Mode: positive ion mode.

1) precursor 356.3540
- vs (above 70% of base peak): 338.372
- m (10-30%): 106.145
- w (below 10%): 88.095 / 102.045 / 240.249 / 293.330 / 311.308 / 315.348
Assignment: Composition C22H46NO2+; not identified further. Some main peaks are unassigned, so the spectrum may be mixed. RT = 24.2 min

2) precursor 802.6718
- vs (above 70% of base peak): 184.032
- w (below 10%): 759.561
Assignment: Likely formula C46H92NO7P ([M+H]+, ion C46H93NO7P+). This scan alone may not settle the call. Estimated probability 0.82. RT = 24.2 min

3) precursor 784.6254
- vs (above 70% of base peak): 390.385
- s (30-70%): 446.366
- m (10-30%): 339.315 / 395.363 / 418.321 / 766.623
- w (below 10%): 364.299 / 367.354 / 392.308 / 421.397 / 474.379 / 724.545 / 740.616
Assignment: Best ion formula, uncertain: C45H87NO7P+. RT = 24.1 min

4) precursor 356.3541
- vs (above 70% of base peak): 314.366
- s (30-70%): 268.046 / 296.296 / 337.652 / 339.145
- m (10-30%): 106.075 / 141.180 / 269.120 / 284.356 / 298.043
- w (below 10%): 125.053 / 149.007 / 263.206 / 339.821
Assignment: Composition C22H46NO2+; not identified further. Some main peaks are unassigned, so the spectrum may be mixed. RT = 24.3 min

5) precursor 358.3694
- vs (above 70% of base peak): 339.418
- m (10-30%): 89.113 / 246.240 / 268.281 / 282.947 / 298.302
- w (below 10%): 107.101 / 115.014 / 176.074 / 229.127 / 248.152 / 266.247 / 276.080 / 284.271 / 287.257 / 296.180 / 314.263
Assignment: Best ion formula, uncertain: C22H48NO2+. This scan alone may not settle the call. RT = 24.0 min

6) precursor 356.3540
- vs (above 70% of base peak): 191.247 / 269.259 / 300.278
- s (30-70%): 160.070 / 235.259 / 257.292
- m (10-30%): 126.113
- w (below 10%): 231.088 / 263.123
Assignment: Composition C22H46NO2+; not identified further. Some main peaks are unassigned, so the spectrum may be mixed. RT = 23.9 min

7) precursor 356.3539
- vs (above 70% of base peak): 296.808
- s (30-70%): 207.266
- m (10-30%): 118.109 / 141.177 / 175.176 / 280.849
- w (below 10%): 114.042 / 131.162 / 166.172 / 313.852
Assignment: Composition C22H46NO2+; not identified further. Some main peaks are unassigned, so the spectrum may be mixed. RT = 24.1 min

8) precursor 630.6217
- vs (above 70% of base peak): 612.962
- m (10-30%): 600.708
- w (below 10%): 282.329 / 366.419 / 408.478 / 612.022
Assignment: Reads as inorganic or metal-containing ion. This scan alone may not settle the call. Estimated probability 0.78. RT = 24.6 min

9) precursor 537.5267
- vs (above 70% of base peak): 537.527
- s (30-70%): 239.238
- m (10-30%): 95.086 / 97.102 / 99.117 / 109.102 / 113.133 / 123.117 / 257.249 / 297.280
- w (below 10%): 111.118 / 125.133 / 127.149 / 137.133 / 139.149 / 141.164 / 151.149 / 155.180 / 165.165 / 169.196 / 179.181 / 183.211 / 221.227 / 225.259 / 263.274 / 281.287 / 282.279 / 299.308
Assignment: Ranked ion formulas (unconfirmed): C35H69O3+ (97% of fragment height). If right, neutral C35H68O3, [M+H]+. Assuming C35H69O3+: main product ions: 297.280 C19H37O2+, 263.274 C19H35+, 257.249 C16H33O2+, 239.238 C16H31O+, 225.259 C16H33+, 221.227 C16H29+, 179.181 C13H23+, 169.196 C12H25+, 165.165 C12H21+, 155.180 C11H23+, 151.149 C11H19+, 141.164 C10H21+, 137.133 C10H17+, 127.149 C9H19+, 125.133 C9H17+, 123.117 C9H15+, 113.133 C8H17+, 111.118 C8H15+, 109.102 C8H13+, 99.117 C7H15+, 97.102 C7H13+, 95.086 C7H11+. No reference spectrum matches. RT = 24.4 min

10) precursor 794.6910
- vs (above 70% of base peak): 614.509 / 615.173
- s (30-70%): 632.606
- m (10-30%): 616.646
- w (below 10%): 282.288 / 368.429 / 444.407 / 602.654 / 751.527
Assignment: Composition C48H92NO7+; not identified further. This scan alone may not settle the call. RT = 24.6 min

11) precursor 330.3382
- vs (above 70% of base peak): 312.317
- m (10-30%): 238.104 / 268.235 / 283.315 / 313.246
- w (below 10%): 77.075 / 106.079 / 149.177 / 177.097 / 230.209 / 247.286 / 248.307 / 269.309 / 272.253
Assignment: Best ion formula, uncertain: C20H44NO2+. Some main peaks are unassigned, so the spectrum may be mixed. RT = 24.1 min

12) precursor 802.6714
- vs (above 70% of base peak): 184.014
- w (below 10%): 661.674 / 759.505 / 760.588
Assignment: Best ion formula, uncertain: C46H93NO7P+. This scan alone may not settle the call. Estimated probability 0.89. RT = 24.3 min

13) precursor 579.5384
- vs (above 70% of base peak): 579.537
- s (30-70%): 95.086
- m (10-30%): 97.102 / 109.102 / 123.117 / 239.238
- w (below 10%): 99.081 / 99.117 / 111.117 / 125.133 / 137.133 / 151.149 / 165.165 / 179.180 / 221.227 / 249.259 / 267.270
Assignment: Best ion formula, uncertain: C37H71O4+. RT = 24.4 min.
Peak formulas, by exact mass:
95.086 C7H11+
97.102 C7H13+
99.117 C7H15+
109.102 C8H13+
111.117 C8H15+
123.117 C9H15+
125.133 C9H17+
137.133 C10H17+
151.149 C11H19+
165.165 C12H21+
221.227 C16H29+
239.238 C16H31O+
249.259 C18H33+
267.270 C18H35O+
579.537 precursor

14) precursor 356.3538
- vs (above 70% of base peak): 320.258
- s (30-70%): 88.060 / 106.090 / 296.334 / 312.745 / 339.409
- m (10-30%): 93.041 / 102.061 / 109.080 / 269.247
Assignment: Best ion formula, uncertain: C22H46NO2+. Some main peaks are unassigned, so the spectrum may be mixed. RT = 24.5 min

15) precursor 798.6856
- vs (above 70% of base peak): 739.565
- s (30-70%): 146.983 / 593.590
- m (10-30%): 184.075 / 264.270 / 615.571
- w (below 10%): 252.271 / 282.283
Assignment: Best ion formula, uncertain: C47H92NO8+. This scan alone may not settle the call. RT = 24.2 min

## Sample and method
Organism: Homo sapiens
MS platform: LTQ Orbitrap Velos
Strain: HEK293T
Material: cells
Treatment: viral protein ORF3a plasmid
Time: 48 h
Project: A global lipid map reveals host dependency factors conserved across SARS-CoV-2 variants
